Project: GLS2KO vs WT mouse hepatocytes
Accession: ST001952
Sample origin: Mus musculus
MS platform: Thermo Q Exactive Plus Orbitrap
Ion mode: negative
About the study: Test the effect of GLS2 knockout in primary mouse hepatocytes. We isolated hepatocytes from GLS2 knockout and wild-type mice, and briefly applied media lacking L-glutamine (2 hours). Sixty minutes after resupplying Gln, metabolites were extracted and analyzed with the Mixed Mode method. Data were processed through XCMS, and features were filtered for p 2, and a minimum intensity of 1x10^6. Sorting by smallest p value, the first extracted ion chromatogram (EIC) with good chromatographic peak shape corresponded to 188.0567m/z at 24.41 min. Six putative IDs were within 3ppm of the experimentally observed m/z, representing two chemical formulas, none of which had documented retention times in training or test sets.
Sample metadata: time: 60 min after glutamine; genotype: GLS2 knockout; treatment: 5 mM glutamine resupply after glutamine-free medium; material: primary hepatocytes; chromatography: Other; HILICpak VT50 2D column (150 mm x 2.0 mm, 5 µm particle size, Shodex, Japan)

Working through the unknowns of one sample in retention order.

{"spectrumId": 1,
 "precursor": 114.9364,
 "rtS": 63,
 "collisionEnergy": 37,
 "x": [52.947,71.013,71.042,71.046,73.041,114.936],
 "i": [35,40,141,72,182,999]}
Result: No confident formula. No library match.

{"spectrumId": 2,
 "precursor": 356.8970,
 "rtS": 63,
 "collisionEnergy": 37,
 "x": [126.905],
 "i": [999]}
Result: Likely inorganic or metal-containing ion.

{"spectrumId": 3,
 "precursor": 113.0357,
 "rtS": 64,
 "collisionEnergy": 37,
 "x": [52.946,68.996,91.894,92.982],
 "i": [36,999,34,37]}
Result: Best ion formula, uncertain: C4H5N2O2-. Some main peaks are unassigned, so the spectrum may be mixed. The spectrum may be mixed.

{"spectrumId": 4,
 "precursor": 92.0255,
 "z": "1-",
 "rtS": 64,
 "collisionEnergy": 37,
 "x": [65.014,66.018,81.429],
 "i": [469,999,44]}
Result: Ion C4H2N3-, likely [M-H]- of C4H3N3; structure open. Some main peaks are unassigned, so the spectrum may be mixed.

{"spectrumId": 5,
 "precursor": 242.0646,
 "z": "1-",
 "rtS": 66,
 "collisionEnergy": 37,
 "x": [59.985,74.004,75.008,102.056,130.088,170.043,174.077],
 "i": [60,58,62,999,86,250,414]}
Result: Ion C8H13NNaO6-, likely [M-H+HCOONa]- of C7H13NO4; structure open. Likely class: Carboxylic acids and derivatives. This ion alone may not settle the call.
Peaks:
- 174.077 C7H12NO4- (CHNaO2 lost)
- 170.043 C5H9NNaO4- (C3H4O2 lost)
- 130.088 C6H12NO2- (C2HNaO4 lost)
- 102.056 C4H8NO2- (C4H5NaO4 lost)
- 75.008 C2H3O3- (C6H10NNaO3 lost)

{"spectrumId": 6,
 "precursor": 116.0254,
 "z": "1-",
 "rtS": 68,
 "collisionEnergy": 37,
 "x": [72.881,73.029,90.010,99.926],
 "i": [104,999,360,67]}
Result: Ion formula C6H2N3-; adduct and structure open. A better scan would help confirm this. Some main peaks are unassigned, so the spectrum may be mixed. The spectrum may be mixed.

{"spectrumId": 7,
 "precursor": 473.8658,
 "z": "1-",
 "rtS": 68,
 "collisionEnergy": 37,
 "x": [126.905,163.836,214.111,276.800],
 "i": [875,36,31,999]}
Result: Likely inorganic or metal-containing ion.

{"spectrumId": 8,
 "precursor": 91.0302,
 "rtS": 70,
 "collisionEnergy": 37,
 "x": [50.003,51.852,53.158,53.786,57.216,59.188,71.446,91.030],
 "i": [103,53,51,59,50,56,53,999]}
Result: Ion formula C5H3N2-; adduct and structure open. This ion alone may not settle the call. The spectrum may be mixed.

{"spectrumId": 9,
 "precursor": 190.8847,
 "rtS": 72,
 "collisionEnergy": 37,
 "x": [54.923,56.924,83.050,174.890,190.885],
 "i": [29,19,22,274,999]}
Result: Likely inorganic or metal-containing ion.

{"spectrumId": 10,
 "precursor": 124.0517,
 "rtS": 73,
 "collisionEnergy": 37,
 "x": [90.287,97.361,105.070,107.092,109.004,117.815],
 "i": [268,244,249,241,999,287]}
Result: Best ion formula, uncertain: C5H6N3O-. Some main peaks are unassigned, so the spectrum may be mixed.

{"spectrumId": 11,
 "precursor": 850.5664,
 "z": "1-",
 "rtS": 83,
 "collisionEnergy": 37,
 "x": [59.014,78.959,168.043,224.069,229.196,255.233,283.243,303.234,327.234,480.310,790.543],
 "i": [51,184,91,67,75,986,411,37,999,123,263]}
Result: Mass differences fit C2H4O2 to 790.543. No confident formula. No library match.

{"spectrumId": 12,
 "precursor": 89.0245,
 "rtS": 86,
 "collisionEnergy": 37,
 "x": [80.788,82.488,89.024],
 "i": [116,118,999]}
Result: Best ion formula, uncertain: C3H5O3-. Possibly formed in the source.

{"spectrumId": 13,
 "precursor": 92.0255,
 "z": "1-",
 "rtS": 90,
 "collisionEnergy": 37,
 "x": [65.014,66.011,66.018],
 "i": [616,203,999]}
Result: Ion C4H2N3-, likely [M-H]- of C4H3N3; structure open. Some main peaks are unassigned, so the spectrum may be mixed.

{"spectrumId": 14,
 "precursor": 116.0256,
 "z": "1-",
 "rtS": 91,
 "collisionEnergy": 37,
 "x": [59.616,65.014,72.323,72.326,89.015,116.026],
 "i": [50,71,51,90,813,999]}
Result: Ion C6H2N3-, likely [M-H]- of C6H3N3; structure open. The spectrum may be mixed.
Chance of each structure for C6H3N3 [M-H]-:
- 6% prop-1-ene-1,1,3-tricarbonitrile, N#CCC=C(C#N)C#N
- 3% 1H-pyrrole-3,4-dicarbonitrile, N#Cc1c[nH]cc1C#N
- 3% 1H-pyrrole-2,3-dicarbonitrile, N#Cc1cc[nH]c1C#N
- 88% something else

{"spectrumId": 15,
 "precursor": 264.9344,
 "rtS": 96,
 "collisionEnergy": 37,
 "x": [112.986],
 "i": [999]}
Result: Likely salt cluster ion: C4H4O8Na2K-.
